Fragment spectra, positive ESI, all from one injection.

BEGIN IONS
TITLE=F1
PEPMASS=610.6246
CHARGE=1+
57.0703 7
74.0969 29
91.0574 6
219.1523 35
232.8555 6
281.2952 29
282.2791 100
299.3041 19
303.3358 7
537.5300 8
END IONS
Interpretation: Low-mass fragments fit 74.0969 C4H12N+, 57.0703 C4H9+. tR 6.9 min.

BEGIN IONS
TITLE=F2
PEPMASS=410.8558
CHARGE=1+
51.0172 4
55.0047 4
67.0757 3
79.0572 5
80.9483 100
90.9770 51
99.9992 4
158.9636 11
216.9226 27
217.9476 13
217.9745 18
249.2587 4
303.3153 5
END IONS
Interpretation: Likely inorganic or metal-containing ion. Confidence 0.80. tR 6.9 min.

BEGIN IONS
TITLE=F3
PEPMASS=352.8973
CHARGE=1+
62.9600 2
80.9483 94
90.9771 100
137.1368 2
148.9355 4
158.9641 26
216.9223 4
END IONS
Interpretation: Likely inorganic or metal-containing ion. Confidence 0.80. tR 7.0 min.

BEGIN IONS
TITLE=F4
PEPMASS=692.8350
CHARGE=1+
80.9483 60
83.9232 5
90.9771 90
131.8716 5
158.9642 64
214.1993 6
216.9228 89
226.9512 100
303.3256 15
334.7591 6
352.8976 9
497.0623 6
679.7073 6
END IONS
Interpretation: Likely inorganic or metal-containing ion. Confidence 0.80. tR 7.0 min.

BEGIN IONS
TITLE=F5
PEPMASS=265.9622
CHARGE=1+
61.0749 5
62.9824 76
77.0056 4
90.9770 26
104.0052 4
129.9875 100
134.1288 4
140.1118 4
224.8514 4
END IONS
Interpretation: Likely inorganic or metal-containing ion. Confidence 0.80. tR 7.0 min.

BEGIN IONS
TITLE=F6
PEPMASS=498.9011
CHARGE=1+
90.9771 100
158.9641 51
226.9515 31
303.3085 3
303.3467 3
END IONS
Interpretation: Probably not a sample metabolite as such: salt cluster ion, C7H3O10F6Na6+. Confidence 0.96. tR 6.6 min.

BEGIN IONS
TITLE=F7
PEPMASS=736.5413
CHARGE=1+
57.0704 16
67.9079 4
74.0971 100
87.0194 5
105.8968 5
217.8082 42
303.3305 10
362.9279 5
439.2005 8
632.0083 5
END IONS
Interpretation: Low-mass fragments fit 74.0971 C4H12N+, 57.0704 C4H9+. tR 6.7 min.

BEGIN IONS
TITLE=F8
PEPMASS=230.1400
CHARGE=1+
82.0575 3
87.0226 3
124.0872 5 C6H10N3+
148.0869 21 C8H10N3+
170.1532 3
230.1400 100 precursor
END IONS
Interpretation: Likely formula C12H15N5 ([M+H]+, ion C12H16N5+). Confidence 0.85. tR 6.6 min.

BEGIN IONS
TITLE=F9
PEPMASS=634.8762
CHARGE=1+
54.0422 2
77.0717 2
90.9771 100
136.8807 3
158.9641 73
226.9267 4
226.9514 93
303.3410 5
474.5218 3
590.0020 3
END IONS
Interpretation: Likely inorganic or metal-containing ion. Confidence 0.80. tR 6.7 min.

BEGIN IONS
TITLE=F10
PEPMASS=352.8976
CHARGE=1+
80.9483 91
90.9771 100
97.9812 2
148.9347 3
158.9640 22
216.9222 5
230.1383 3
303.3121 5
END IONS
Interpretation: Likely inorganic or metal-containing ion. Confidence 0.80. tR 6.5 min.

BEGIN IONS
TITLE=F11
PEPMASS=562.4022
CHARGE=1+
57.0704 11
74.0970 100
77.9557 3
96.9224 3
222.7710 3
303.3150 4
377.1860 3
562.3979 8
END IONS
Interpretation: Low-mass fragments fit 74.0970 C4H12N+, 57.0704 C4H9+. tR 6.7 min.

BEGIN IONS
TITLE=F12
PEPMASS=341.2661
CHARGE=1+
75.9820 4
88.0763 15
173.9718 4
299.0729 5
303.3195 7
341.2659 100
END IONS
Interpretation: The ion is C18H38NaO4+. Another ion of the same compound would help confirm this. tR 7.0 min.

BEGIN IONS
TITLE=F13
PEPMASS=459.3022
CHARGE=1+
57.0706 43 C4H9+
80.9482 7
95.0491 5
99.9081 4
129.9876 4
144.8175 3
235.0518 92 C12H12O3P+
291.1144 85 C16H20O3P+
303.3229 6
347.1771 100 C20H28O3P+
394.7913 3
403.2393 5 C24H36O3P+
END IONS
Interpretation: Likely formula C28H43O3P ([M+H]+, ion C28H44O3P+). Likely class: Benzene and substituted derivatives. Confidence 0.88. tR 6.7 min.
Ranked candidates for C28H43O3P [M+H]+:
bis(2,4-ditert-butylphenyl) hydrogen phosphite, CC(C)(C)c1ccc(OP(O)Oc2ccc(C(C)(C)C)cc2C(C)(C)C)c(C(C)(C)C)c1, p=49%
bis(3,5-ditert-butylphenyl) hydrogen phosphite, CC(C)(C)c1cc(OP(O)Oc2cc(C(C)(C)C)cc(C(C)(C)C)c2)cc(C(C)(C)C)c1, p=3%
bis(3,4-ditert-butylphenyl) hydrogen phosphite, CC(C)(C)c1ccc(OP(O)Oc2ccc(C(C)(C)C)c(C(C)(C)C)c2)cc1C(C)(C)C, p=3%
something else, p=45%

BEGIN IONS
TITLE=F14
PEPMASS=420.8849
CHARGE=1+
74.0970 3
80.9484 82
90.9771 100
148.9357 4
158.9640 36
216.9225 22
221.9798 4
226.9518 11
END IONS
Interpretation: Likely inorganic or metal-containing ion. Confidence 0.80. tR 7.1 min.

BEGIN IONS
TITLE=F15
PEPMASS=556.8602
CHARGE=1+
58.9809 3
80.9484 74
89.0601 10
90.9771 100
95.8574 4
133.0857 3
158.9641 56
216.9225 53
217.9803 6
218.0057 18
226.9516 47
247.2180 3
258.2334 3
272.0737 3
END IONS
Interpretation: Likely inorganic or metal-containing ion. Confidence 0.80. tR 7.1 min.

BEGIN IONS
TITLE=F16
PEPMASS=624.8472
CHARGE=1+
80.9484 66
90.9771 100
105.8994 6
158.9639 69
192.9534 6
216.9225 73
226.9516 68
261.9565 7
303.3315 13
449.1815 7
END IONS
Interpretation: Likely inorganic or metal-containing ion. Confidence 0.80. tR 6.6 min.

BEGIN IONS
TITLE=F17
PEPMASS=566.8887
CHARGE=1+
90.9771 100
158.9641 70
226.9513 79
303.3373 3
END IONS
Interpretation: Likely inorganic or metal-containing ion. Confidence 0.80. tR 7.0 min.

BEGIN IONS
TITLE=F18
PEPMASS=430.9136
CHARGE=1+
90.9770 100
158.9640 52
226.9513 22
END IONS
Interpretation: Probably not a sample metabolite as such: salt cluster ion, C6H6O12Na7+. Confidence 0.84. tR 7.0 min.

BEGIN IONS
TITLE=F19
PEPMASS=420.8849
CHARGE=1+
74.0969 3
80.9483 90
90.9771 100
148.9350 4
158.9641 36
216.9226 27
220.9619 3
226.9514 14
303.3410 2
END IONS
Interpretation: Likely inorganic or metal-containing ion. Confidence 0.80. tR 6.7 min.

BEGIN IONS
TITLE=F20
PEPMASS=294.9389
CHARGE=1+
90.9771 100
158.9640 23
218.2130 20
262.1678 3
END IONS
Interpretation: Likely inorganic or metal-containing ion. Confidence 0.65. tR 6.8 min.

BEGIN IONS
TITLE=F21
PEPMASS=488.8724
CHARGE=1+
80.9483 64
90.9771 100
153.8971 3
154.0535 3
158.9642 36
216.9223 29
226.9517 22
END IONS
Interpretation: Likely inorganic or metal-containing ion. Confidence 0.80. tR 6.5 min.

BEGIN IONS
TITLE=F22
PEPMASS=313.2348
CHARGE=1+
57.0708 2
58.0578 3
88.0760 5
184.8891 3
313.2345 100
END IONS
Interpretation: The ion is C16H34NaO4+. Another ion of the same compound would help confirm this. tR 6.6 min.

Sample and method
Organism or sample type: Bacillus subtilis
Acquired on: Q Exactive HF
Preparation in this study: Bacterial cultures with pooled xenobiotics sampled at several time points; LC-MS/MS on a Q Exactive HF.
Sample: method: Q Exactive HF; time: time point 7
Title: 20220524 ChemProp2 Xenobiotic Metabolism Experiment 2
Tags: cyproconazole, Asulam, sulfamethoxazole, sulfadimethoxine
